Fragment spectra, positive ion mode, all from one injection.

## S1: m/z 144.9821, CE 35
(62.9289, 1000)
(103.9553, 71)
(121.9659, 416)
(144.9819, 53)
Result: Reads as inorganic or metal-containing ion. Estimated probability 0.80. It comes off at 783 s.

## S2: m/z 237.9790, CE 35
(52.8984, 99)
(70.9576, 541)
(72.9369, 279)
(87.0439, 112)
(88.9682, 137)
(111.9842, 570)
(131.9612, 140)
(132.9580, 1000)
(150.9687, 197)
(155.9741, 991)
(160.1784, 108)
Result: Reads as inorganic or metal-containing ion. Estimated probability 0.80. It comes off at 784 s.

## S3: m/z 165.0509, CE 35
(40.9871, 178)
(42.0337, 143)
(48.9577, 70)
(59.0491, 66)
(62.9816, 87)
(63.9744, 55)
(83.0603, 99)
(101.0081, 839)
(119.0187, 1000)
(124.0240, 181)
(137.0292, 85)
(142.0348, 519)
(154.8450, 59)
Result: Probably not a sample metabolite as such: magnesium adduct ion, MgC6H9N2O2+. Estimated probability 0.65. It comes off at 784 s.

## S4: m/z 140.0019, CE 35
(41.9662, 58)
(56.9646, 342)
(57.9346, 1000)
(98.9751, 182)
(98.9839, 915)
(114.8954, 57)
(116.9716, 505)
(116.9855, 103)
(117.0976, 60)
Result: Reads as inorganic or metal-containing ion. Estimated probability 0.80. It comes off at 784 s.

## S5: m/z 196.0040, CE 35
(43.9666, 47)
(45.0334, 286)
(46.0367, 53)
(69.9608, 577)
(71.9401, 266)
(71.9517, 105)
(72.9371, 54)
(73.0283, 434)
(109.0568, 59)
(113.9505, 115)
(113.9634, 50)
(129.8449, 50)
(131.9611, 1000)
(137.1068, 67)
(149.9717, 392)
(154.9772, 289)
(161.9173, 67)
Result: Reads as inorganic or metal-containing ion. Estimated probability 0.80. The spectrum may be mixed. It comes off at 784 s.

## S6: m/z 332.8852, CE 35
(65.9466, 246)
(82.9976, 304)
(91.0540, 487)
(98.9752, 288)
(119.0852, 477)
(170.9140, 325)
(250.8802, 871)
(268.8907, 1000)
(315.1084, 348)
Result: Reads as inorganic or metal-containing ion. A better scan would help confirm this. Estimated probability 0.78. It comes off at 784 s.

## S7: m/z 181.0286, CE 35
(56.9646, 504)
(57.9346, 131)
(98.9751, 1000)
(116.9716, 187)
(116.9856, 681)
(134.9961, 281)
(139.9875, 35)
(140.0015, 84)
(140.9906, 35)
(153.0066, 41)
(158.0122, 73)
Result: Reads as inorganic or metal-containing ion. Estimated probability 0.80. It comes off at 785 s.

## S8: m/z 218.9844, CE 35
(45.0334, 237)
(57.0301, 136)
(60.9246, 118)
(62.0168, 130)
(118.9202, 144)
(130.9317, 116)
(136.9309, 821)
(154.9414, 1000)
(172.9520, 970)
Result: Reads as inorganic or metal-containing ion. Estimated probability 0.80. It comes off at 785 s.

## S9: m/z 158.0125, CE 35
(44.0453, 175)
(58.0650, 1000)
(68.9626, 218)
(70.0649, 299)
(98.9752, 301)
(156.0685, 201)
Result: Unassigned. It comes off at 785 s.

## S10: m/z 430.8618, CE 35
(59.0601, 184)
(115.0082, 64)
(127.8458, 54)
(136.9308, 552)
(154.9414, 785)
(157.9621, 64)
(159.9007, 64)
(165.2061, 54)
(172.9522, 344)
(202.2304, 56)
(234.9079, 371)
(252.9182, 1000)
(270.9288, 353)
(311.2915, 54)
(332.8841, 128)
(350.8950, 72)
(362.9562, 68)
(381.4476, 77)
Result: Reads as inorganic or metal-containing ion. Estimated probability 0.80. It comes off at 785 s.

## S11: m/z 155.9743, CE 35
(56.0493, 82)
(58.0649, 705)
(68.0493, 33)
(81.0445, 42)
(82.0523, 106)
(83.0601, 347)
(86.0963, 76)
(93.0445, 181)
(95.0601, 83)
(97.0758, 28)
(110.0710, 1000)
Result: Not annotated. The spectrum may be mixed. It comes off at 785 s.

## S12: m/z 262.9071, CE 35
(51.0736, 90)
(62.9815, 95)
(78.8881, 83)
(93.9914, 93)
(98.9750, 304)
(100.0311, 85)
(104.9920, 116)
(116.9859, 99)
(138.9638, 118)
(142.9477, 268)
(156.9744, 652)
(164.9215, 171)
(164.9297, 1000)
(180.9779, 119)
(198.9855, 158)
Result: Reads as inorganic or metal-containing ion. Estimated probability 0.80. The spectrum may be mixed. It comes off at 785 s.

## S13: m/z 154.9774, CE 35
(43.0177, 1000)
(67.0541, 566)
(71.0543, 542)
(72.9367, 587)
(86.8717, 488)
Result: Reads as inorganic or metal-containing ion. A better scan would help confirm this. Estimated probability 0.78. It comes off at 785 s.

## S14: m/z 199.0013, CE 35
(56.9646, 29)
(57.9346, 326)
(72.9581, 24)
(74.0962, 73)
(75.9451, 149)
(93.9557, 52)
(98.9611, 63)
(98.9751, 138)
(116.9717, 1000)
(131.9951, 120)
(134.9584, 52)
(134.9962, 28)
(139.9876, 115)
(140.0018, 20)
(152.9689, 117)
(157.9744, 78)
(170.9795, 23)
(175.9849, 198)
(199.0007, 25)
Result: Reads as inorganic or metal-containing ion. Estimated probability 0.80. It comes off at 786 s.

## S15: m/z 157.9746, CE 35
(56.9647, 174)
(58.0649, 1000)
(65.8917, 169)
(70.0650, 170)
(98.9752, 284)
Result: Not annotated. The spectrum may be mixed. It comes off at 786 s.

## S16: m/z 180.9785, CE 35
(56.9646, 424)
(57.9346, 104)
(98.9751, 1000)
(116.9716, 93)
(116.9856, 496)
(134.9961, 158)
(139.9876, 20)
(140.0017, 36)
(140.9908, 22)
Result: Reads as inorganic or metal-containing ion. Estimated probability 0.80. The spectrum may be mixed. It comes off at 786 s.

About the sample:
Source: Homo sapiens
Instrument: Thermo Orbitrap Fusion Lumos Tribrid
Treatment: untreated control
Material: CAR-T cells
Method: HILIC positive mode
Health: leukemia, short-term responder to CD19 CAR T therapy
This injection: outcome: Short term responders
Dataset: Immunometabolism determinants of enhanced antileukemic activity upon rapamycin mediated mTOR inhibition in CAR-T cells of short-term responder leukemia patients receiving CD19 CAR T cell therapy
